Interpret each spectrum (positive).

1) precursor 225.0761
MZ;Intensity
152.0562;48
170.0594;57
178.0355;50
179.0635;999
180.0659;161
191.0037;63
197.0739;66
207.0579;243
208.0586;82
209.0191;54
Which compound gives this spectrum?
Best ion formula, uncertain: C12H9N4O+. Some main peaks are unassigned, so the spectrum may be mixed. Retention 3.5 min.

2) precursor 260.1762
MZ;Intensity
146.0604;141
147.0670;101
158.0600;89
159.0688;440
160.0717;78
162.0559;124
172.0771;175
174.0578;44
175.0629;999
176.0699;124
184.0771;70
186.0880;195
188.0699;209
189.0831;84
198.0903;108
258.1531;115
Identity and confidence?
Probably not a sample metabolite as such: calcium adduct ion, CaC15H26N+. Retention 3.6 min.

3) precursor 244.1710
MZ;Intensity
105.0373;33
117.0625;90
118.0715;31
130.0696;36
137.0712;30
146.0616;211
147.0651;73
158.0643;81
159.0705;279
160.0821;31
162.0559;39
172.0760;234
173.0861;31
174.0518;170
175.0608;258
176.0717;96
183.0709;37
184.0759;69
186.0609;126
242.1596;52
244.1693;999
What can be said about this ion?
Best ion formula, uncertain: C16H22NO+. This scan alone may not settle the call. Retention 3.6 min.

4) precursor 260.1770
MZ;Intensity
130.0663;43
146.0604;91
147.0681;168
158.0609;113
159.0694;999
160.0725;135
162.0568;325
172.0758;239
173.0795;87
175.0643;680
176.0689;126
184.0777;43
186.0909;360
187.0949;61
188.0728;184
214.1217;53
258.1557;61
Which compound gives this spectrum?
Best ion formula, uncertain: C15H22N3O+. The call may need more than this one scan. Retention 3.8 min.
Structure candidates for C15H21N3O [M+H]+, most likely first: 10% NC(=O)CCCCCCCc1nc2ccccc2[nH]1 (in silico); 90% something else
Peaks: 130.0663: C9H8N+; 146.0604: C9H8NO+; 158.0609: C10H8NO+; 172.0758: C11H10NO+ (C4H12N2 lost); 186.0909: C12H12NO+ (C3H10N2 lost); 214.1217: C14H16NO+ (CH6N2 lost)

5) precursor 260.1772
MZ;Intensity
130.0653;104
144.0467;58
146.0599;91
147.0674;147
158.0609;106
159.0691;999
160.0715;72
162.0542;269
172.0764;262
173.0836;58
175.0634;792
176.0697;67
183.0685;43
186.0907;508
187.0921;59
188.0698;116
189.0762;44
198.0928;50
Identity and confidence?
Best ion formula, uncertain: C15H22N3O+. The call may need more than this one scan. Retention 3.8 min.
Peaks: 130.0653: C9H8N+; 146.0599: C9H8NO+; 158.0609: C10H8NO+; 172.0764: C11H10NO+ (C4H12N2 lost); 186.0907: C12H12NO+ (C3H10N2 lost)

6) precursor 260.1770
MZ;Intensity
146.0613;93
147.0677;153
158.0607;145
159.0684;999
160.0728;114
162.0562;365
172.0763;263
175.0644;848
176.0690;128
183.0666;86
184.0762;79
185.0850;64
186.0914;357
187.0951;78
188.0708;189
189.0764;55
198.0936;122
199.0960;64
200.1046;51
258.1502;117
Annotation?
Best ion formula, uncertain: C15H22N3O+. The call may need more than this one scan. Retention 3.8 min.
Structure candidates for C15H21N3O [M+H]+, most likely first: 10% NC(=O)CCCCCCCc1nc2ccccc2[nH]1 (in silico); 90% something else
Peaks: 146.0613: C9H8NO+; 158.0607: C10H8NO+; 172.0763: C11H10NO+ (C4H12N2 lost); 186.0914: C12H12NO+ (C3H10N2 lost); 200.1046: C13H14NO+ (C2H8N2 lost)

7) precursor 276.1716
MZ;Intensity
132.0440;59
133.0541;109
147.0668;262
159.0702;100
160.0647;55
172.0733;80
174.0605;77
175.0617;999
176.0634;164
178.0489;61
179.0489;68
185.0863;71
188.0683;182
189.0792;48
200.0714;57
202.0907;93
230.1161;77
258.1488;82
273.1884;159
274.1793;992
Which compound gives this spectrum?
Probably not a sample metabolite as such: calcium adduct ion, CaC16H28O+. Retention 3.8 min.

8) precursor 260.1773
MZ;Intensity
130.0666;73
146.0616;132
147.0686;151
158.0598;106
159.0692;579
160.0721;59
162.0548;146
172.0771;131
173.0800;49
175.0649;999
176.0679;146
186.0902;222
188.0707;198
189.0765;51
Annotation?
Best ion formula, uncertain: C15H22N3O+. The call may need more than this one scan. Retention 3.9 min.

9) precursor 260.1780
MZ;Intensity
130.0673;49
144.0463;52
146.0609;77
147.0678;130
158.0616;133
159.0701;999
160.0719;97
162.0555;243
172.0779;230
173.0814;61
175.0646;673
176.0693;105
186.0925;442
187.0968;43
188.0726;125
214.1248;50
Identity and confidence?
Best ion formula, uncertain: C15H22N3O+. The call may need more than this one scan. Retention 4.0 min.

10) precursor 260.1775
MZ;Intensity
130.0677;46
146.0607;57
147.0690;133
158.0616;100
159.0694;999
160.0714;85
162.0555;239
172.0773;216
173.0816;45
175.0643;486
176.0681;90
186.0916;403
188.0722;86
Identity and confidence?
Best ion formula, uncertain: C15H22N3O+. The call may need more than this one scan. Retention 4.0 min.
Structure candidates for C15H21N3O [M+H]+, most likely first: 10% NC(=O)CCCCCCCc1nc2ccccc2[nH]1 (in silico); 90% something else
Peaks: 146.0607: C9H8NO+; 158.0616: C10H8NO+; 172.0773: C11H10NO+ (C4H12N2 lost); 186.0916: C12H12NO+ (C3H10N2 lost)

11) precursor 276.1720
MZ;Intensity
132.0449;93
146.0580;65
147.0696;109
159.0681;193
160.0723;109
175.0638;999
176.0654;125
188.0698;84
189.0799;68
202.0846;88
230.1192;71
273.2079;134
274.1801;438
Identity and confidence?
Best ion formula, uncertain: C15H22N3O2+. The call may need more than this one scan. Retention 4.1 min.
Structure candidates for C15H21N3O2 [M+H]+, most likely first: 14% 3-(4-aminobutyl)-6-benzylpiperazine-2,5-dione, NCCCCC1NC(=O)C(Cc2ccccc2)NC1=O; 86% something else
Peaks: 132.0449: C8H6NO+; 188.0698: C11H10NO2+ (C4H12N2 lost); 202.0846: C12H12NO2+ (C3H10N2 lost); 230.1192: C14H16NO2+ (CH6N2 lost)

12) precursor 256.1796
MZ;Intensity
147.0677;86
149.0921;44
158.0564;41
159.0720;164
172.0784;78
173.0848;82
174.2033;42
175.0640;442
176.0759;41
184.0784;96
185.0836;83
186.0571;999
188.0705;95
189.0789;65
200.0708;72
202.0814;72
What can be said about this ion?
Probably not a sample metabolite as such: calcium adduct ion, CaC12H28N2O+. This scan alone may not settle the call. Retention 4.1 min.

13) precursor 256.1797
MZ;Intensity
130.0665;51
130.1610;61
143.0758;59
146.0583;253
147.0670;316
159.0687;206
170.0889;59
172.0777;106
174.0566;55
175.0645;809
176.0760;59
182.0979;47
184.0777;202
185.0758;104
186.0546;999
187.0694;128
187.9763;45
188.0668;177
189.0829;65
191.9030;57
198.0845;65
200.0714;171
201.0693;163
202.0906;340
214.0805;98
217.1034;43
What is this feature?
Probably not a sample metabolite as such: calcium adduct ion, CaC12H28N2O+. This scan alone may not settle the call. Retention 4.1 min.

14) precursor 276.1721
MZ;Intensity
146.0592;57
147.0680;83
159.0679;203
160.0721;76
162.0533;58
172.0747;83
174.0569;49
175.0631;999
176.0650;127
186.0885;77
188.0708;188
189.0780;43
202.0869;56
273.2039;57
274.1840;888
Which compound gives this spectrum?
Best ion formula, uncertain: C15H22N3O2+. The call may need more than this one scan. Retention 4.3 min.
Structure candidates for C15H21N3O2 [M+H]+, most likely first: 12% 3-(4-aminobutyl)-6-benzylpiperazine-2,5-dione, NCCCCC1NC(=O)C(Cc2ccccc2)NC1=O; 88% something else
Peaks: 146.0592: C9H8NO+; 162.0533: C9H8NO2+; 172.0747: C11H10NO+; 174.0569: C10H8NO2+; 188.0708: C11H10NO2+ (C4H12N2 lost); 202.0869: C12H12NO2+ (C3H10N2 lost)

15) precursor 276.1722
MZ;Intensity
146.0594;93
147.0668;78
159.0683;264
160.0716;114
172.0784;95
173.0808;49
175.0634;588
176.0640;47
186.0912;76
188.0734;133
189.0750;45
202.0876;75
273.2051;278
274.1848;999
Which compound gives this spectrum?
Best ion formula, uncertain: C15H22N3O2+. The call may need more than this one scan. Some main peaks are unassigned, so the spectrum may be mixed. Retention 4.3 min.

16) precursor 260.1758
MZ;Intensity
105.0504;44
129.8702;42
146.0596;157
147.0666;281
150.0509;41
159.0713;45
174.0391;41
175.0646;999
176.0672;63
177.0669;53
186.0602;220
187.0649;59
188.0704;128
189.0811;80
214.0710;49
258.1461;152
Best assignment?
Probably not a sample metabolite as such: calcium adduct ion, CaC11H28N2O2+. Retention 4.5 min.

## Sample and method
Organism or sample type: Pseudomonas aeruginosa
Instrument: microTOF LC
Study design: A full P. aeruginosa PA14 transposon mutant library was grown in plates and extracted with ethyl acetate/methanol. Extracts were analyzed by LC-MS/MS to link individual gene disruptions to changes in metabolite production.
Strain: PA14
Extract: ethyl acetate/methanol
Genotype: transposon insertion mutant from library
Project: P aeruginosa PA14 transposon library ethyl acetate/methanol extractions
Tags: proteomics
